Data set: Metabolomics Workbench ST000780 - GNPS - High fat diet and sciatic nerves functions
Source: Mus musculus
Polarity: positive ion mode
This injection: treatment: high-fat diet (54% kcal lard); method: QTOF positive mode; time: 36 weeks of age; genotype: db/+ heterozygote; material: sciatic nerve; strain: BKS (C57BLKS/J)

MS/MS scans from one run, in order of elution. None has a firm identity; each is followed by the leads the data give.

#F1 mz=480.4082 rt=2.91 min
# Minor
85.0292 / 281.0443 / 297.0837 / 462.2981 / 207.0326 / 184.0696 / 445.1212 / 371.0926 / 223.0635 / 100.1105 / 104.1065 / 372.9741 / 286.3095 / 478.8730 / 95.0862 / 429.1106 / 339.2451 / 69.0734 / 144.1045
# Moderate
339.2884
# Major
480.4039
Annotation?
Fragments with one fitting formula: 104.1065 C5H14NO+, 85.0292 C4H5O2+.

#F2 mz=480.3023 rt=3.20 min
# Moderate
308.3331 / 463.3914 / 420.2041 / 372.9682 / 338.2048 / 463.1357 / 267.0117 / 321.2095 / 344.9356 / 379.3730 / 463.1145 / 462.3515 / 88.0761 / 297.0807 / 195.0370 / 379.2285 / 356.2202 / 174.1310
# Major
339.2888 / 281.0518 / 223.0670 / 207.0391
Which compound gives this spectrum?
Fragments with one fitting formula: 88.0761 C4H10NO+.

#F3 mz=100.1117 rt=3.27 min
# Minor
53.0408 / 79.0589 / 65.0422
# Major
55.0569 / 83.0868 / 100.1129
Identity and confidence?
Composition C6H14N+; not identified further. A better scan would help confirm this.

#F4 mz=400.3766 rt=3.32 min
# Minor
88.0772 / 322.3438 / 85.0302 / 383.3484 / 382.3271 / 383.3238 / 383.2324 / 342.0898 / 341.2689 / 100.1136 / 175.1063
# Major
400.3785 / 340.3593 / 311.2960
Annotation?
Tentative formulas, best first: C24H50NO3+ 0.84. The first would be C24H49NO3 as [M+H]+. If C24H50NO3+: main product ions: 340.3593 C22H46NO+, 311.2960 C20H39O2+.

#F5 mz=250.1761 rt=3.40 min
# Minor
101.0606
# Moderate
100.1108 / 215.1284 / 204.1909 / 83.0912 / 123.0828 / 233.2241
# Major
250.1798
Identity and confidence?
Ion formula probably C13H25NNaO2+. This ion alone may not settle the call.

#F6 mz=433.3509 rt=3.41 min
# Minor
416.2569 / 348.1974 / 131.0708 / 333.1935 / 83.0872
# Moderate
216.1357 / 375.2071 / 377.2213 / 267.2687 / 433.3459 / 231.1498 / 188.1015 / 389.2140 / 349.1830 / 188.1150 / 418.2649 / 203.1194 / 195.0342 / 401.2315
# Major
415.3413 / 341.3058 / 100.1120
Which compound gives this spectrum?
Tentatively 3-(2,3-Dihydroxypropoxy)-2-hydroxypropyl stearate, CCCCCCCCCCCCCCCCCC(=O)OCC(O)COCC(O)CO or a related isomer (C24H48O6, [M+H]+). Likely class: Glycerolipids. Confidence 0.55.
Peak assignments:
- 415.3413: C24H47O5+ (H2O lost)
- 341.3058: C21H41O3+ (C3H8O3 lost)
- 267.2687: C18H35O+
- 131.0708: C6H11O3+
Possible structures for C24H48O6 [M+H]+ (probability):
- 0.55 3-(2,3-Dihydroxypropoxy)-2-hydroxypropyl stearate, CCCCCCCCCCCCCCCCCC(=O)OCC(O)COCC(O)CO
- 0.08 CCCCCCCCCCCCCCCCCC(=O)OC(CO)COCC(O)CO
- 0.05 CC(C)CCCCCCCCCCCCCCC(=O)OCC(O)COCC(O)CO
- 0.03 [2-(2,3-dihydroxypropoxy)-3-hydroxypropyl] octadecanoate, CCCCCCCCCCCCCCCCCC(=O)OCC(CO)OCC(O)CO
- 0.29 none of these

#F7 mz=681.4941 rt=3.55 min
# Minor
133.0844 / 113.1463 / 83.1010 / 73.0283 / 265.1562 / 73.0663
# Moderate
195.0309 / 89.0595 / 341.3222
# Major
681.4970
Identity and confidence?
Fragments with one fitting formula: 89.0595 C4H9O2+, 73.0283 C3H5O2+.

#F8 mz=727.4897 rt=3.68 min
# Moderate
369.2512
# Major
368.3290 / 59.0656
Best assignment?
Ion formula probably C42H67N2O8+. This ion alone may not settle the call. Confidence 0.63.
Peak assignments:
- 369.2512: C20H35NO5+•

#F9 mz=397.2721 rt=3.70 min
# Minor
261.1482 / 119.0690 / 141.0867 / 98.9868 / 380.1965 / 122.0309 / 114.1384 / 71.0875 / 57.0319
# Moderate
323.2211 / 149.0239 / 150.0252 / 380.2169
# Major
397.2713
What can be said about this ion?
Ion formula probably C21H42KO4+. This ion alone may not settle the call.

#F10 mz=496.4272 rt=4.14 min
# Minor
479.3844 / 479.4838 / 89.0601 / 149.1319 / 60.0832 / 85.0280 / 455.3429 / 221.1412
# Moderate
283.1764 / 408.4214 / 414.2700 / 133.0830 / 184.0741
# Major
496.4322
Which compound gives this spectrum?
Fragments with one fitting formula: 149.1319 C11H17+, 89.0601 C4H9O2+, 85.0280 C4H5O2+.

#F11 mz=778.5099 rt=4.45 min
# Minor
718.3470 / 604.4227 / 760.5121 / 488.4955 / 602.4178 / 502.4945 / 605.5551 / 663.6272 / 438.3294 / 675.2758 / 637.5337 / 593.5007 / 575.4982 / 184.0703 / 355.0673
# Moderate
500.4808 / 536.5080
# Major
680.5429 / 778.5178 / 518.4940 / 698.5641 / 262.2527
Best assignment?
Composition C40H76NO11S+; not identified further.

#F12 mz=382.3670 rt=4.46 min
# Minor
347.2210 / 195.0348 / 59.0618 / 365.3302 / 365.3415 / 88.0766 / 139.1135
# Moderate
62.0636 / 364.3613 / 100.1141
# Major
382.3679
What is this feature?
Ion formula probably C24H48NO2+.

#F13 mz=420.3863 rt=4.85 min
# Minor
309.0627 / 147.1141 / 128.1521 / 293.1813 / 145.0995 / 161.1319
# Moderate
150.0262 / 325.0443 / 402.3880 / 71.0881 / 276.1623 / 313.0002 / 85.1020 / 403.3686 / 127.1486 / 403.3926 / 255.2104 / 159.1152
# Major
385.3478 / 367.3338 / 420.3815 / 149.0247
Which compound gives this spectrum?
Fragments with one fitting formula: 127.1486 C9H19+, 85.1020 C6H13+.

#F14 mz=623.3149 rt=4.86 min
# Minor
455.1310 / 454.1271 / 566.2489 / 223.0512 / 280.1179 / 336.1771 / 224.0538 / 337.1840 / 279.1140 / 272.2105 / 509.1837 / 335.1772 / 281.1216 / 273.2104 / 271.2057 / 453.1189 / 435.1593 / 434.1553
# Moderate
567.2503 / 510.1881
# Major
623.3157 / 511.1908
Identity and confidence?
Ion formula probably C33H51O7P2+. The selected precursor is its M+2 isotope peak.

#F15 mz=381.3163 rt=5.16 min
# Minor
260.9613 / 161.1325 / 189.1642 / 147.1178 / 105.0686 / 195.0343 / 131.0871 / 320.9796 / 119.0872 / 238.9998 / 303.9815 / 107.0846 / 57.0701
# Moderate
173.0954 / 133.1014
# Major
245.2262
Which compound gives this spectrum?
Tentative formulas, best first: C27H41O+ 0.34. Fragments with one fitting formula: 133.1014 C10H13+.

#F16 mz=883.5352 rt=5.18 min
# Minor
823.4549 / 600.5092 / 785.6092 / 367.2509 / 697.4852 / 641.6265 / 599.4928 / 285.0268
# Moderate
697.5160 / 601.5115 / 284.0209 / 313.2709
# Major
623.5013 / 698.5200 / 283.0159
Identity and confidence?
Ion C47H80O13P+, likely [M+H]+ of C47H79O13P; structure open. Confidence 0.80.
Peak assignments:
- 697.5160: C40H74O7P+
- 283.0159: C15H8O4P+

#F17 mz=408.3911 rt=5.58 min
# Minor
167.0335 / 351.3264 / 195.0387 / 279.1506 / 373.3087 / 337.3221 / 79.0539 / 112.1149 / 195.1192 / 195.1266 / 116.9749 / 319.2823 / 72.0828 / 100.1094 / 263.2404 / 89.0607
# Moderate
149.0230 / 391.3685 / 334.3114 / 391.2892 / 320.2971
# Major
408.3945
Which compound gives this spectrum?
Fragments with one fitting formula: 89.0607 C4H9O2+, 79.0539 C6H7+.

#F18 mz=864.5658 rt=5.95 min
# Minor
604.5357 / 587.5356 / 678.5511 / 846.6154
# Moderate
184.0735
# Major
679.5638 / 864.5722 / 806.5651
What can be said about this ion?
Ion formula probably C48H81NO10P+. The selected precursor is its M+2 isotope peak. Confidence 0.67.

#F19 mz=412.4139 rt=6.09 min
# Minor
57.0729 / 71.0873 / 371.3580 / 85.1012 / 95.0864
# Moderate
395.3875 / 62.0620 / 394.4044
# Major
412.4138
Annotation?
[M+H]+ of C26H53NO2; probably NAE 24:0, CCCCCCCCCCCCCCCCCCCCCCCC(=O)NCCO or a near isomer. Likely class: Organonitrogen compounds. Confidence 0.74.
Peak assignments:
- 412.4138: C26H54NO2+ (precursor)
- 395.3875: C26H51O2+ (NH3 lost)
- 394.4044: C26H52NO+ (H2O lost)
- 85.1012: C6H13+
Possible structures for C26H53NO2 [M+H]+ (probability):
- 0.74 NAE 24:0, CCCCCCCCCCCCCCCCCCCCCCCC(=O)NCCO
- 0.03 N-(2-hydroxyethyl)-12,16-dimethyldocosanamide, CCCCCCC(C)CCCC(C)CCCCCCCCCCC(=O)NCCO
- 0.23 none of these

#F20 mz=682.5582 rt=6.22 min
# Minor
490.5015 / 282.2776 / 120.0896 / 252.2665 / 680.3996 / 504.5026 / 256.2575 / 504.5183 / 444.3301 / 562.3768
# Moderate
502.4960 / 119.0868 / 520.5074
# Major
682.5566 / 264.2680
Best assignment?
Neutral losses: C6H10O5 to 520.5074, C6H12O6 to 502.4960.

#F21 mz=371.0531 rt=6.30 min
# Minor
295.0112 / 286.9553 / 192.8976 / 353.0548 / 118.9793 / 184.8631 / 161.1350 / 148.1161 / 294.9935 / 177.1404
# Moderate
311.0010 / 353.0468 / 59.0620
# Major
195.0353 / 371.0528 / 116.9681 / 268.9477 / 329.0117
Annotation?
Reads as metal adduct ion. Confidence 0.78.

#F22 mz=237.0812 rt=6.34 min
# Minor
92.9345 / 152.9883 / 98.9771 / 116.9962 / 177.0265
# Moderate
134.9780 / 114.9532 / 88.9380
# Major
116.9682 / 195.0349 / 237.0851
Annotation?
Likely calcium adduct ion: CaC8H21O3S+. Confidence 0.93.
